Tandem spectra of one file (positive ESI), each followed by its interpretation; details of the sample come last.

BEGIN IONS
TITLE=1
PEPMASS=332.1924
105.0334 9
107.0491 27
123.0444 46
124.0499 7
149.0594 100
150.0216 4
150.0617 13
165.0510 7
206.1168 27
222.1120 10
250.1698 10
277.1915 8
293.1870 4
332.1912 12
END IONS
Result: Fragments with one fitting formula: 123.0444 C7H7O2+, 107.0491 C7H7O+. No formula scored well. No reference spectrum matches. Retention time: 2.9 min.

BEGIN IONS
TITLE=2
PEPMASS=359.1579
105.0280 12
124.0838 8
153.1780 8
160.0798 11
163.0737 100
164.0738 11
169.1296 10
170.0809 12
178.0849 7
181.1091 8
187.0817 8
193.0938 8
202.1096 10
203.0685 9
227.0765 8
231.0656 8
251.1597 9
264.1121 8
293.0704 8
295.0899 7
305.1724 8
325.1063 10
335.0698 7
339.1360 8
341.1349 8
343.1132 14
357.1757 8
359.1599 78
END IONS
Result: Fragments with one fitting formula: 170.0809 C8H12NO3+. No formula scored well. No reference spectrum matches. Retention time: 2.9 min.

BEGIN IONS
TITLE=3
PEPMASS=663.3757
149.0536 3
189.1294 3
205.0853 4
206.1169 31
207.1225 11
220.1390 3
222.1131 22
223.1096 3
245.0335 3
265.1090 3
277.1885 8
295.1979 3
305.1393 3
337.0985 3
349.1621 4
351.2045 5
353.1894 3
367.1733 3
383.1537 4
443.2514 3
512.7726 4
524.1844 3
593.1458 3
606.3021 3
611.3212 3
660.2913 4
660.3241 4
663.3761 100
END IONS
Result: Likely formula C37H50N4O7 ([M+H]+, ion C37H51N4O7+). Class: Phenols. This scan alone may not settle the call. Confidence 0.83. Retention time: 2.9 min.
Candidates for C37H50N4O7 [M+H]+, with the chance of each: 13% O=C(CCc1ccc(O)cc1)NCCCNCCCCN(CCCNC(=O)CCc1ccc(O)c(O)c1)C(=O)CCc1ccc(O)cc1 (in silico); 87% not listed

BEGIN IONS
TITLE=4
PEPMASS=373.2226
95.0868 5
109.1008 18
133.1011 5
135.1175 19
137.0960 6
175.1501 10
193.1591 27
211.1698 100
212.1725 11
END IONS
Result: Losses from the precursor: C6H10O5 to 211.1698, C6H12O6 to 193.1591. Fragments: 211.1698 C13H23O2+, 193.1591 C13H21O+, 135.1175 C10H15+. Tentatively CC1=C(CCC(C)OC2OC(CO)C(O)C(O)C2O)C(C)(C)CC(=O)C1 or a related isomer (C19H32O7, [M+H]+). Class: Fatty Acyls. Confidence 0.56. Retention time: 3.0 min.
Candidates for C19H32O7 [M+H]+, with the chance of each: 56% CC1=C(CCC(C)OC2OC(CO)C(O)C(O)C2O)C(C)(C)CC(=O)C1; 44% not listed

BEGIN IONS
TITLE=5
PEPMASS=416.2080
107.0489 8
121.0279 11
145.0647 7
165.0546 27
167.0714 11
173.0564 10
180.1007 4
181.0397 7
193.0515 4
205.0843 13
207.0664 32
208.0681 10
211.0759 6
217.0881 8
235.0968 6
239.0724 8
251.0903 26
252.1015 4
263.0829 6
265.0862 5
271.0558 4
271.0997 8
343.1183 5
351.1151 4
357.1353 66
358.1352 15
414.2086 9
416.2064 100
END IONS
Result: Losses from the precursor: C3H9N to 357.1353. Fragments with one fitting formula: 107.0489 C7H7O+. No formula scored well. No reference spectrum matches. Retention time: 3.0 min.

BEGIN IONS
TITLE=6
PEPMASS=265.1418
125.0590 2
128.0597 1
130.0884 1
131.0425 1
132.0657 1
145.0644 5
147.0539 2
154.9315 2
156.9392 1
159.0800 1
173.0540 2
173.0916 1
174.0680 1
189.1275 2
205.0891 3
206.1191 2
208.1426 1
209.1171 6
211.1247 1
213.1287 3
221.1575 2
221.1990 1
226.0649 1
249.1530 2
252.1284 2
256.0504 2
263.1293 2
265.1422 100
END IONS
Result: Best ion formula, uncertain: C13H22NaO4+. This scan alone may not settle the call. Retention time: 3.0 min.

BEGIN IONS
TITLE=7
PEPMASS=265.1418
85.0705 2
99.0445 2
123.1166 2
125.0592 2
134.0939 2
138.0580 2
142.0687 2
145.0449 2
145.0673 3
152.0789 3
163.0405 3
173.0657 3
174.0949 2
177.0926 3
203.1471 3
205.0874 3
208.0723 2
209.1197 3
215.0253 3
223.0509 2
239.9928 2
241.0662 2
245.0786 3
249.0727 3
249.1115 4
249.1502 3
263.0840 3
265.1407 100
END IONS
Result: Best ion formula, uncertain: C13H22NaO4+. This scan alone may not settle the call. Retention time: 3.0 min.

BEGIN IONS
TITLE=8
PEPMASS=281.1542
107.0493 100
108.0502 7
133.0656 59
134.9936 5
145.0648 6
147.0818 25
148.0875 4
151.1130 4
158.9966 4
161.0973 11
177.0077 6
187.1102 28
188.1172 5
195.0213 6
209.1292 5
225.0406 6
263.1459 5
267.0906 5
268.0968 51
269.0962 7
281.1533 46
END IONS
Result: The ion is C19H21O2+. This scan alone may not settle the call. Confidence 0.96. Retention time: 3.0 min.

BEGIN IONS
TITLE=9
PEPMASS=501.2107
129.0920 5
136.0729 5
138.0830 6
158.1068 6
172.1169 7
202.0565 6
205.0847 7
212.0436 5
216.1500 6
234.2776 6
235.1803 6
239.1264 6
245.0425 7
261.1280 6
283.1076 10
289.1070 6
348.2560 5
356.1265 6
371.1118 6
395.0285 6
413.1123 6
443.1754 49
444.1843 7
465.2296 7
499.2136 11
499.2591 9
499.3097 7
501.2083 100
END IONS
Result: Best ion formula, uncertain: C25H34NaO9+. This scan alone may not settle the call. Retention time: 3.0 min.

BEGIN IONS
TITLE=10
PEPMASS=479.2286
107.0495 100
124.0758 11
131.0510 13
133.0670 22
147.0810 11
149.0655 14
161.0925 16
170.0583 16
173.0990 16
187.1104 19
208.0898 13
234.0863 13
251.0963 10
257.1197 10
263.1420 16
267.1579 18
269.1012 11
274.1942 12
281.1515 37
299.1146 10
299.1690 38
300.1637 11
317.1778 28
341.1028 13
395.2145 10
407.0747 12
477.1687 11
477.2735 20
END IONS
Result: Fragments: 147.0810 C10H11O+, 107.0495 C7H7O+. Best ion formula, uncertain: C25H35O9+. Retention time: 3.0 min.

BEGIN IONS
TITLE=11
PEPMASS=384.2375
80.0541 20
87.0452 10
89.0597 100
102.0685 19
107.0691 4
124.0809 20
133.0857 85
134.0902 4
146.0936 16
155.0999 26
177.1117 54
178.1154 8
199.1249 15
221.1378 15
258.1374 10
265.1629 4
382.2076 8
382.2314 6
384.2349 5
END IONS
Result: Best ion formula, uncertain: C20H34NO6+. This scan alone may not settle the call. Confidence 0.84. Retention time: 3.1 min.

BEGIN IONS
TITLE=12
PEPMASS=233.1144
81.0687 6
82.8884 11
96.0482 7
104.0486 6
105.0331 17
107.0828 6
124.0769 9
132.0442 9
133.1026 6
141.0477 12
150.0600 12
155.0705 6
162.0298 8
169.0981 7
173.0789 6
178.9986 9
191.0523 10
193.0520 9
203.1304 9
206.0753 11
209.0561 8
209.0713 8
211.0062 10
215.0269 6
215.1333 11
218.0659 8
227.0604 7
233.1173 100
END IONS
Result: Losses from the precursor: CH2O2 + H2O to 169.0981. Best ion formula, uncertain: C12H18NaO3+. This scan alone may not settle the call. Retention time: 3.1 min.

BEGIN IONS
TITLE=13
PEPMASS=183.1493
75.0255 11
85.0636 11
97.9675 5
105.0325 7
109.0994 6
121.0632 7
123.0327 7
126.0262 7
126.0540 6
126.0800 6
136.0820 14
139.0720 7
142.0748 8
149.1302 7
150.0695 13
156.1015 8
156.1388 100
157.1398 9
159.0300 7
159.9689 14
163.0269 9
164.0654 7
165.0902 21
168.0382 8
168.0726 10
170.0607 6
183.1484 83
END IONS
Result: Losses from the precursor: HCN to 156.1388. Best ion formula, uncertain: C10H19N2O+. Confidence 0.55. Retention time: 3.1 min.

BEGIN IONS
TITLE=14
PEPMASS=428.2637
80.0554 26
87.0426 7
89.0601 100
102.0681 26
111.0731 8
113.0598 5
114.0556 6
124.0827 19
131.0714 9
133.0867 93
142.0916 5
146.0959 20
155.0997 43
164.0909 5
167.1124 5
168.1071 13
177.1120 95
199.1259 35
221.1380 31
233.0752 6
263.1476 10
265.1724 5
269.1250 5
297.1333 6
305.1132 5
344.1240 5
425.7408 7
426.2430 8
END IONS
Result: Best ion formula, uncertain: C22H38NO7+. This scan alone may not settle the call. Confidence 0.81. Retention time: 3.2 min.

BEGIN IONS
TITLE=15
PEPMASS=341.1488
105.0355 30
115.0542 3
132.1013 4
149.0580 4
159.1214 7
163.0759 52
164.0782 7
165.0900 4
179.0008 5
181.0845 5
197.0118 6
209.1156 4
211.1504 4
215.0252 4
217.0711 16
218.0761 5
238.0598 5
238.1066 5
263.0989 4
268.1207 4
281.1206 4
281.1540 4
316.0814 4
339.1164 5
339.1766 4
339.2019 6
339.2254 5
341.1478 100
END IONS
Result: Best ion formula, uncertain: C17H22N2NaO4+. This ion alone may not settle the call. Confidence 0.65. Retention time: 3.2 min.

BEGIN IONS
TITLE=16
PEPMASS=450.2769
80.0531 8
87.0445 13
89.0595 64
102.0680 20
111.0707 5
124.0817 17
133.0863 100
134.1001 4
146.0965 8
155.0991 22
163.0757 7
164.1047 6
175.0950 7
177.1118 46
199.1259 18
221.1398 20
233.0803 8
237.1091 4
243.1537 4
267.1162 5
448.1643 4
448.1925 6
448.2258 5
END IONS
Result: Fragments with one fitting formula: 133.0863 C6H13O3+, 89.0595 C4H9O2+, 87.0445 C4H7O2+. No formula scored well. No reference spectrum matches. Retention time: 3.2 min.

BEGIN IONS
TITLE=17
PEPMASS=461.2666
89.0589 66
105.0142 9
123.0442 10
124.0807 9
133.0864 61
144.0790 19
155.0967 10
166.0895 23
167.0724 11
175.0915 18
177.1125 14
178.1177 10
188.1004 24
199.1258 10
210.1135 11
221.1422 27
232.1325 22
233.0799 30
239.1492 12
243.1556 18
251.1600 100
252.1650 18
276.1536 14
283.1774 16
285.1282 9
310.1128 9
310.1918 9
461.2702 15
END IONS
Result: Best ion formula, uncertain: C25H37N2O6+. This scan alone may not settle the call. Confidence 0.71. Retention time: 3.2 min.

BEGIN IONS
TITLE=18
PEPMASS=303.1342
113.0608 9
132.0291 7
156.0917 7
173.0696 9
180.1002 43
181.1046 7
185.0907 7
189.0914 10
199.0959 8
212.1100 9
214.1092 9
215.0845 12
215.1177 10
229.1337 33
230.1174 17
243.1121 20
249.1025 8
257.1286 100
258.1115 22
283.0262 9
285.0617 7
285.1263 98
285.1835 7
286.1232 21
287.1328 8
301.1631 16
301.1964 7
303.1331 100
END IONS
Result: Losses from the precursor: CH3NO to 258.1115, CH2O2 to 257.1286, C2H4O2 to 243.1121, C2H2O3 to 229.1337. Peaks explained: 257.1286 C15H17N2O2+, 243.1121 C14H15N2O2+, 230.1174 C14H16NO2+, 229.1337 C14H17N2O+, 215.1177 C13H15N2O+, 189.0914 C12H13O2+. Likely formula C16H18N2O4 ([M+H]+, ion C16H19N2O4+). Retention time: 3.3 min.

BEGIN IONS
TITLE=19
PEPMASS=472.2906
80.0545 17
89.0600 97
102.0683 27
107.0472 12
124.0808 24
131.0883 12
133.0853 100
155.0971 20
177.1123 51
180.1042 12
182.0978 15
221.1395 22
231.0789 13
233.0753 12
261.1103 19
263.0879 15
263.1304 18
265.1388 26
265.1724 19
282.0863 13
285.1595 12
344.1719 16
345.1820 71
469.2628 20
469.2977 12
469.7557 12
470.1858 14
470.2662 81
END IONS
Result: Best ion formula, uncertain: C24H42NO8+. This scan alone may not settle the call. Retention time: 3.3 min.

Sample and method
Organism or sample type: Homo sapiens
Acquired on: maXis
Material: feces
Dataset: Danone fermentation study
Repository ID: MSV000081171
